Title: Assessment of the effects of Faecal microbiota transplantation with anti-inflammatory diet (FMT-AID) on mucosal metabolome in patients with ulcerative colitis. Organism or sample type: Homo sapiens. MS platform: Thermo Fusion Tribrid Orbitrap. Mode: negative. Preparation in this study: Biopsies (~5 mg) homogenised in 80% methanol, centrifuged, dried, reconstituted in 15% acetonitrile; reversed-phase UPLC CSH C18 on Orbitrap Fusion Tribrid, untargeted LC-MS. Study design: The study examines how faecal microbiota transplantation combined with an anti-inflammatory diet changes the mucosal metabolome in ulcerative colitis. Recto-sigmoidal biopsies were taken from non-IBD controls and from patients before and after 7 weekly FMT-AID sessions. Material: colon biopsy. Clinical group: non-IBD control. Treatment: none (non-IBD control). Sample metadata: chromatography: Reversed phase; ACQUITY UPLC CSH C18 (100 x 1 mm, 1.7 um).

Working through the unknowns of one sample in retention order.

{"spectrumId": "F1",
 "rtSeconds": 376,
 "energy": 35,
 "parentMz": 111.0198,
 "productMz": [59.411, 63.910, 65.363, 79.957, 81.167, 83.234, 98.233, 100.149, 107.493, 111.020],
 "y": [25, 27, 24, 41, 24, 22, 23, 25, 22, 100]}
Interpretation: Ion formula probably C4H3N2O2-. A better scan would help confirm this. Much of the strong signal is not assigned to this ion.

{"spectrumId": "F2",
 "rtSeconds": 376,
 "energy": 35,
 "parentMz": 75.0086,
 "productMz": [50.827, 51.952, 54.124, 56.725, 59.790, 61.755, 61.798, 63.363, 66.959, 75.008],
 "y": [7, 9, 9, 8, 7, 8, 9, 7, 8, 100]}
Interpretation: Ion formula C2H3O3-; adduct and structure open. A better scan would help confirm this.

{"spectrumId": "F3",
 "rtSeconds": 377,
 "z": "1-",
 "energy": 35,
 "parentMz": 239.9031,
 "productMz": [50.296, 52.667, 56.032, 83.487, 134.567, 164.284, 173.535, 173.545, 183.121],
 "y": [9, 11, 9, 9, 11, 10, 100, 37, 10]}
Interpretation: Likely inorganic or metal-containing ion. A better scan would help confirm this.

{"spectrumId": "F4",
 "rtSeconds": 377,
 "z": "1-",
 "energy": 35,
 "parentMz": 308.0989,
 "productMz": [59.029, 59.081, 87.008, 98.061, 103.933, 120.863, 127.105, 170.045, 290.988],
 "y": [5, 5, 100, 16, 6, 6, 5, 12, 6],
 "assignment": ["", "", "C3H3O3-", "C5H8NO-", "", "", "", "C7H8NO4-", ""]}
Interpretation: Tentatively N-acetylneuraminate, CC(=O)NC1C(O)CC(O)(C(=O)O)OC1C(O)C(O)CO (C11H19NO9, [M-H]-). Class: Organooxygen compounds.
Chance of each structure for C11H19NO9 [M-H]-: N-acetylneuraminate, CC(=O)NC1C(O)CC(O)(C(=O)O)OC1C(O)C(O)CO (52%); Aceneuramic acid, CC(=O)NC(C(O)CC(=O)C(=O)O)C(O)C(O)C(O)CO (8%); none of these (40%)

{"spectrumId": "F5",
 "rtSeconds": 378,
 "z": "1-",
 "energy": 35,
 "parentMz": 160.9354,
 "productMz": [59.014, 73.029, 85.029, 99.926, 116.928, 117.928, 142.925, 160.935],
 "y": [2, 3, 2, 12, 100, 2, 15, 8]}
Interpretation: Likely inorganic or metal-containing ion.

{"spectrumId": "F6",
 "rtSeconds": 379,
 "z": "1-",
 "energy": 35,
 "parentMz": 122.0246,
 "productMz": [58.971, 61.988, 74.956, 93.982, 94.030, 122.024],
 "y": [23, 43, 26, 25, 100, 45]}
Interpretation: Ion formula probably C6H4NO2-. A better scan would help confirm this.

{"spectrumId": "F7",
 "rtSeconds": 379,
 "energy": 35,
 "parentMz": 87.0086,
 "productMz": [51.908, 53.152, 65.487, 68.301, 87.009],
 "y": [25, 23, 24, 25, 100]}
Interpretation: Ion formula probably C3H3O3-. Possibly formed in the source.

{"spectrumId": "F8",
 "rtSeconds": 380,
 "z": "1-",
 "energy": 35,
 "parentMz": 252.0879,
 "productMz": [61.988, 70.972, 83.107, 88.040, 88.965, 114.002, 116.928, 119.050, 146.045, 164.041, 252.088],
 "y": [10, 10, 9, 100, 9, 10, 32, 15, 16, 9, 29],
 "assignment": ["", "", "", "C3H6NO2-", "", "", "", "C8H7O-", "C5H8NO4-", "", "C12H14NO5- (precursor)"]}
Interpretation: Ion formula probably C12H14NO5-. Class: Carboxylic acids and derivatives.

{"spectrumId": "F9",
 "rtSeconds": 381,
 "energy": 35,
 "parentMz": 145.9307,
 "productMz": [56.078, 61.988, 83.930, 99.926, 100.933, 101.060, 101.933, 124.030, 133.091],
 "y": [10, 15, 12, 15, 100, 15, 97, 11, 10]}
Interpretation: Likely inorganic or metal-containing ion.

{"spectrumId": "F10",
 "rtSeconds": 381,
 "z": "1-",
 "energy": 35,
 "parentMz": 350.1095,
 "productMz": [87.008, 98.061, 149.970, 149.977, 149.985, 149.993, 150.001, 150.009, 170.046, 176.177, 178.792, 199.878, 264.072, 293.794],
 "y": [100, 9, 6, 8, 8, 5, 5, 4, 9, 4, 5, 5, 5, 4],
 "assignment": ["C3H3O3-", "C5H8NO-", "", "", "", "", "", "", "C7H8NO4-", "", "", "", "C9H14NO8-", ""]}
Interpretation: C13H20NO10-; most likely C13H21NO10 as [M-H]-. No structure assigned. Class: Organooxygen compounds. A better scan would help confirm this.
Chance of each structure for C13H21NO10 [M-H]-: N-Acetyl-9-O-acetylneuraminic acid, CC(=O)NC1C(O)CC(O)(C(=O)O)OC1C(O)C(O)COC(C)=O (35%); 7-O-Acetyl-N-acetylneuraminic acid, CC(=O)NC1C(O)CC(O)(C(=O)O)OC1C(OC(C)=O)C(O)CO (10%); CC(=O)NC1C(OC(C)=O)CC(O)(C(=O)O)OC1C(O)C(O)CO (6%); none of these (49%)

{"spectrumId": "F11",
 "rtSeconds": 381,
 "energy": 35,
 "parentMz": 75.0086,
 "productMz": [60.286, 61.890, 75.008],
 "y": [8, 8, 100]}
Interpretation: Ion formula C2H3O3-; adduct and structure open. A better scan would help confirm this.

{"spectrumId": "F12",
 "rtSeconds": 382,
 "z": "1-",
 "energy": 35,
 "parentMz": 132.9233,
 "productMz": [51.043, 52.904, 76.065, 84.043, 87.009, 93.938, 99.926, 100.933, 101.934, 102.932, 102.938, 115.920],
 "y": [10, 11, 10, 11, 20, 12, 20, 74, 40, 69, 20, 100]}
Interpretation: Likely inorganic or metal-containing ion.

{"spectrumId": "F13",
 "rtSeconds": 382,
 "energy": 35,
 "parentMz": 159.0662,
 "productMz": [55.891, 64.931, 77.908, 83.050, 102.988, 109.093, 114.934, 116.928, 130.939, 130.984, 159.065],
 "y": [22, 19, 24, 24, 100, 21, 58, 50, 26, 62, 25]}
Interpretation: Ion formula probably C7H11O4-. A better scan would help confirm this. Much of the strong signal is not assigned to this ion.

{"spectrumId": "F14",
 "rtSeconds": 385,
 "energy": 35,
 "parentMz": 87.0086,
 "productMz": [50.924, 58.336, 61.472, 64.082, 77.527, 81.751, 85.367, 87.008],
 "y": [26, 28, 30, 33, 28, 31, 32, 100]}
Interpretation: Ion formula C3H3O3-; adduct and structure open. Possibly formed in the source. Much of the strong signal is not assigned to this ion.

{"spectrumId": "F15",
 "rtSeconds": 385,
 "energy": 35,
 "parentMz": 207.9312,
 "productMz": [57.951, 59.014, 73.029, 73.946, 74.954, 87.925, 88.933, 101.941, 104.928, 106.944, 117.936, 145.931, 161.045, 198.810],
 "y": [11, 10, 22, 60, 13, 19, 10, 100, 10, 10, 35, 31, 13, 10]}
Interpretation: Likely inorganic or metal-containing ion.
